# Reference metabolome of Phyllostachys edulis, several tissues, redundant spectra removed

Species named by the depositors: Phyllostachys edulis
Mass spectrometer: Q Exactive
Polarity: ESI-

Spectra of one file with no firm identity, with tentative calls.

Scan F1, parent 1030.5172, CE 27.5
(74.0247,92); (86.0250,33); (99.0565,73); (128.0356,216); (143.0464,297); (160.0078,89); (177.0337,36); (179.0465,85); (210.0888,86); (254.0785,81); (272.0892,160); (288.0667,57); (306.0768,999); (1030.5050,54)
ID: Small ions: 143.0464 C5H7N2O3-, 128.0356 C5H6NO3-, 99.0565 C4H7N2O-, 74.0247 C2H4NO2-.

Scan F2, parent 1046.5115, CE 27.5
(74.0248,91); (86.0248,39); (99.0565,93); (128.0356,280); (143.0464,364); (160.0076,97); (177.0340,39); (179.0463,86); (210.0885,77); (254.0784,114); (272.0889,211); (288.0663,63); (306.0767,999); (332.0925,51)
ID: Small ions: 143.0464 C5H7N2O3-, 128.0356 C5H6NO3-, 99.0565 C4H7N2O-, 74.0248 C2H4NO2-.

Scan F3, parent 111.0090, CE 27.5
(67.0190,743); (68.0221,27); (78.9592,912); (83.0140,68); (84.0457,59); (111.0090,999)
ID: C5H3O3-; most likely C5H4O3 as [M-H]-. No structure assigned.

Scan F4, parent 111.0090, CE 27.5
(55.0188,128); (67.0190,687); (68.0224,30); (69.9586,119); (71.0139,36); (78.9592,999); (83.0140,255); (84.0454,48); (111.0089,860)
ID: C5H3O3-; most likely C5H4O3 as [M-H]-. No structure assigned.

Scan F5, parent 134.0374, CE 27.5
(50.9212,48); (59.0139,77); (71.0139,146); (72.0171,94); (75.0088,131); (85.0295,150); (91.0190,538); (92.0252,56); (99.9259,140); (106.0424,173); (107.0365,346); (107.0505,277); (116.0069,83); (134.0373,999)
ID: Precursor loses CO to 106.0424.

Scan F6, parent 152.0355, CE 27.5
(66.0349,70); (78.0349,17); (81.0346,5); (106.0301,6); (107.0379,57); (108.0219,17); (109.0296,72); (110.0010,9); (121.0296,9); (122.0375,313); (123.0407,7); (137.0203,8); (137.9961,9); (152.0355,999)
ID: The ion is C7H6NO3-.

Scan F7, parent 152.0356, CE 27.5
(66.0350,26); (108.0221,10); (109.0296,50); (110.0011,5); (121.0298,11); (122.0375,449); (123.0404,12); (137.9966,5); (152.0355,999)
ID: The ion is C7H6NO3-.

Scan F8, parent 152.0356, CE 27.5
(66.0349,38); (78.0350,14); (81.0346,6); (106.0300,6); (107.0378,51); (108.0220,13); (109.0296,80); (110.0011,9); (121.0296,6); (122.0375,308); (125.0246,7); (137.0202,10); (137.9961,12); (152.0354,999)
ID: The ion is C7H6NO3-.

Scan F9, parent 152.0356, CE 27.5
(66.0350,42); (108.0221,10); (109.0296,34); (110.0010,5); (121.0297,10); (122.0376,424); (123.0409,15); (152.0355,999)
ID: The ion is C7H6NO3-.

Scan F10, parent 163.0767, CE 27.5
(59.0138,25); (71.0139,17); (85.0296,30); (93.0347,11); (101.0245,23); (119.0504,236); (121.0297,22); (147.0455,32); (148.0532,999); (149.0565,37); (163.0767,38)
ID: C10H11O2-; most likely C10H12O2 as [M-H]-. No structure assigned. Likely class: Phenols. Confidence 0.99.
Structure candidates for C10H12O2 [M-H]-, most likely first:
  24% Isoeugenol, CC=Cc1ccc(O)c(OC)c1
  11% Chavibetol, C=CCc1ccc(OC)c(O)c1
  4% o-Eugenol, C=CCc1cccc(OC)c1O
  61% other
Peaks:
  119.0504 C8H7O- (C2H4O lost)
  148.0532 C9H8O2-•
  163.0767 precursor

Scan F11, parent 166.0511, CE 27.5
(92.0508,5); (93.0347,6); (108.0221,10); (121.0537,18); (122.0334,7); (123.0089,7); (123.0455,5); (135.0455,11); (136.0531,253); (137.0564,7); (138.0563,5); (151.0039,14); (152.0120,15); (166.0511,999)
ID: C8H8NO3-; most likely C8H9NO3 as [M-H]-. No structure assigned.

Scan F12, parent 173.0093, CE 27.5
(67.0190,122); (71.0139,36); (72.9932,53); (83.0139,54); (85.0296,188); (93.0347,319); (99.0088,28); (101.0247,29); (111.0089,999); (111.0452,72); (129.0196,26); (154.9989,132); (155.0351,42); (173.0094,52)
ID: Tentatively Aconitic acid, O=C(O)C=C(CC(=O)O)C(=O)O (C6H6O6, [M-H]-). The call may need more than this one scan. Confidence 0.54.
Structure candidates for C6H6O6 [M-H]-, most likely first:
  54% Aconitic acid, O=C(O)C=C(CC(=O)O)C(=O)O
  4% 3,4-dihydroxyhexa-2,4-dienedioic acid, O=C(O)C=C(O)C(O)=CC(=O)O
  42% other
Peaks:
  67.0190 C4H3O-
  72.9932 C2HO3-
  83.0139 C4H3O2- (C2H2O4 lost)
  85.0296 C4H5O2- (C2O4 lost)
  111.0089 C5H3O3- (CH2O3 lost)
  173.0094 precursor

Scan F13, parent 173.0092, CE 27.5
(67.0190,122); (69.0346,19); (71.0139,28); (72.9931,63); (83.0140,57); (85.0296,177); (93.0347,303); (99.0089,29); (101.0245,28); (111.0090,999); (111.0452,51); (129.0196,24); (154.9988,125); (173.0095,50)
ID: Tentatively Aconitic acid, O=C(O)C=C(CC(=O)O)C(=O)O (C6H6O6, [M-H]-). The call may need more than this one scan. Confidence 0.51.
Structure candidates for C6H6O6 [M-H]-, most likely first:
  51% Aconitic acid, O=C(O)C=C(CC(=O)O)C(=O)O
  4% 3,4-dihydroxyhexa-2,4-dienedioic acid, O=C(O)C=C(O)C(O)=CC(=O)O
  45% other
Peaks:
  67.0190 C4H3O-
  72.9931 C2HO3-
  83.0140 C4H3O2- (C2H2O4 lost)
  85.0296 C4H5O2- (C2O4 lost)
  111.0090 C5H3O3- (CH2O3 lost)
  173.0095 precursor

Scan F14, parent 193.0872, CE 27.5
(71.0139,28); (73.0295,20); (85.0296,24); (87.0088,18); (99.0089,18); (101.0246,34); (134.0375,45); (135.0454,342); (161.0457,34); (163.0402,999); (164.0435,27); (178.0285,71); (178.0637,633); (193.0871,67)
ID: Tentatively Methoxyeugenol, C=CCc1cc(OC)c(O)c(OC)c1 (C11H14O3, [M-H]-). Likely class: Phenols. Confidence 0.57.
Structure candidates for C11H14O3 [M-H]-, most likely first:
  57% Methoxyeugenol, C=CCc1cc(OC)c(O)c(OC)c1
  43% other
Peaks:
  135.0454 C8H7O2- (C3H6O lost)
  163.0402 C9H7O3- (C2H6 lost)
  178.0637 C10H10O3-•
  193.0871 precursor

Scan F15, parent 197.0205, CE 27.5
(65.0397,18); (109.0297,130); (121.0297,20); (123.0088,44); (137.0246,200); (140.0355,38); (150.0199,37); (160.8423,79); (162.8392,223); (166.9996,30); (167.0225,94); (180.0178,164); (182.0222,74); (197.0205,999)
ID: The ion is C7H5N2O5-.

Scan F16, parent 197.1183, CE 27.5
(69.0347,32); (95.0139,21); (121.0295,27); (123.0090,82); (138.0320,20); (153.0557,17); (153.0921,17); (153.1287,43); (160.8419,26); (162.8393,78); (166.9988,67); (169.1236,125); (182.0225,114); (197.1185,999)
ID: Ion formula probably C11H17O3-.

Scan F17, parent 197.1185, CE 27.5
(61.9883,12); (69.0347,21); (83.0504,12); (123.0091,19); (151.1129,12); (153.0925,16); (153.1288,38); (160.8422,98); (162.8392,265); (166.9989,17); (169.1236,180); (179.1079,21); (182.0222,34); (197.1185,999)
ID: The ion is C11H17O3-.

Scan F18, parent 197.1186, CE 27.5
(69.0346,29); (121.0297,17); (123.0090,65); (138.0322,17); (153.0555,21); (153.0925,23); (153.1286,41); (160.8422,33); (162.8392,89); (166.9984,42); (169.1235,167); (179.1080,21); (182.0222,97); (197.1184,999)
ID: The ion is C11H17O3-.

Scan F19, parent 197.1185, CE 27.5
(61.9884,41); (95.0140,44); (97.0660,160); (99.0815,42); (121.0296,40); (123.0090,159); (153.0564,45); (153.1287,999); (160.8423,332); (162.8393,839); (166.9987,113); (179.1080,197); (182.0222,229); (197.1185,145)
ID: The ion is C11H17O3-. Much of the strong signal is not assigned to this ion.

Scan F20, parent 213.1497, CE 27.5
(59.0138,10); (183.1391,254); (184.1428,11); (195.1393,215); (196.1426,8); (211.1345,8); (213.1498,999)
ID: C12H21O3-; most likely C12H22O3 as [M-H]-. No structure assigned. Confidence 1.00.
Peaks:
  183.1391 C11H19O2- (CH2O lost)
  195.1393 C12H19O2- (H2O lost)
  213.1498 precursor

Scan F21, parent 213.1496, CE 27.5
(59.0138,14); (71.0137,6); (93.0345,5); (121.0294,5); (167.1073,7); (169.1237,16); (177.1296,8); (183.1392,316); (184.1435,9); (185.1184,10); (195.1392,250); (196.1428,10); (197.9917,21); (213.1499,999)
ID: C12H21O3-; most likely C12H22O3 as [M-H]-. No structure assigned. Confidence 0.99.
Peaks:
  59.0138 C2H3O2-
  169.1237 C10H17O2- (C2H4O lost)
  183.1392 C11H19O2- (CH2O lost)
  195.1392 C12H19O2- (H2O lost)
  213.1499 precursor

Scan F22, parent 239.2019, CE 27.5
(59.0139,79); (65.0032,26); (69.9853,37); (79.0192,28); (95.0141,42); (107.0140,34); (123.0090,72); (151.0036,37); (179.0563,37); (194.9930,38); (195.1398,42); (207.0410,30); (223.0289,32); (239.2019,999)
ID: Ion formula probably C15H27O2-.

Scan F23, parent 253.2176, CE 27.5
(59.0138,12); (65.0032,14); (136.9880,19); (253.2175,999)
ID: Ion formula probably C16H29O2-. Confidence 0.71.
Peaks:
  59.0138 C2H3O2-
  65.0032 C4HO-
  253.2175 precursor

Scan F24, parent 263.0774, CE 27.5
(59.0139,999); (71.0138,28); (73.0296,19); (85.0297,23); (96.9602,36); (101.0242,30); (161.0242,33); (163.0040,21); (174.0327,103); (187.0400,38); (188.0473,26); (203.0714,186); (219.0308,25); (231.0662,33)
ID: C10H15O8-; most likely C10H16O8 as [M-H]-. No structure assigned. Confidence 0.79.
Peaks:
  59.0139 C2H3O2-
  174.0327 C10H6O3-•

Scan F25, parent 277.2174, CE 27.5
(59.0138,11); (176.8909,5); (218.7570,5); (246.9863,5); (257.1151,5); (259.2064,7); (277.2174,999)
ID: The ion is C18H29O2-.

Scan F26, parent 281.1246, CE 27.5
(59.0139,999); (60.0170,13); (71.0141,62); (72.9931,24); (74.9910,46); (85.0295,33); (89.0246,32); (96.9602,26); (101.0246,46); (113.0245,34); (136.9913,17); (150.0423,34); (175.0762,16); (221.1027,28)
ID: C11H21O8-; most likely C9H18O6 as [M+CH3COO]-. No structure assigned. Confidence 0.74.
Structure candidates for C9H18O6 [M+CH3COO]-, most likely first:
  11% 2-(hydroxymethyl)-6-propan-2-yloxyoxane-3,4,5-triol, CC(C)OC1OC(CO)C(O)C(O)C1O
  4% 2,5-bis(hydroxymethyl)-2-propan-2-yloxyoxolane-3,4-diol, CC(C)OC1(CO)OC(CO)C(O)C1O
  85% other
Peaks:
  59.0139 C2H3O2-
  71.0141 C3H3O2-
  101.0246 C4H5O3-

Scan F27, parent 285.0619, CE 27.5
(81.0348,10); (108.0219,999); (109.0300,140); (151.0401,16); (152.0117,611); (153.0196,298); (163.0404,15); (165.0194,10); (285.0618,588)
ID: Tentatively O=C(O)c1cc(OC2OCC(O)C(O)C2O)ccc1O or a related isomer (C12H14O8, [M-H]-). Likely class: Organooxygen compounds. Confidence 0.53.
Structure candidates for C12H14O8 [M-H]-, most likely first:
  41% O=C(O)c1cc(OC2OCC(O)C(O)C2O)ccc1O
  4% 2,3-dihydroxybenzoic acid, O=C(O)c1cccc(OC2OCC(O)C(O)C2O)c1O
  55% other
Peaks:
  108.0219 C6H4O2-•
  109.0300 C6H5O2-
  152.0117 C7H4O4-•
  153.0196 C7H5O4-
  285.0618 precursor

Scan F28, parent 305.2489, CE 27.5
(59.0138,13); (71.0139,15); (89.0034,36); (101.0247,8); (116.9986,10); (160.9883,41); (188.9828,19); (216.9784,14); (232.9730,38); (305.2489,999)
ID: The ion is C20H33O2-.

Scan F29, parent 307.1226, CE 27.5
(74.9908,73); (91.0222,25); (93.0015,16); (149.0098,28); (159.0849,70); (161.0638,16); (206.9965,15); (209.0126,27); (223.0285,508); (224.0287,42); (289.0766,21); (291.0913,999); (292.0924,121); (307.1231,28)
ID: Ranked ion formulas (unconfirmed): C13H23O6S-, score 0.78. Top candidate: [M-H]- of C13H24O6S. If C13H23O6S-: fragment formulas: 291.0913 C12H19O6S-, 223.0285 C7H11O6S-, 159.0849 C8H15OS-, 74.9908 C2H3OS-.
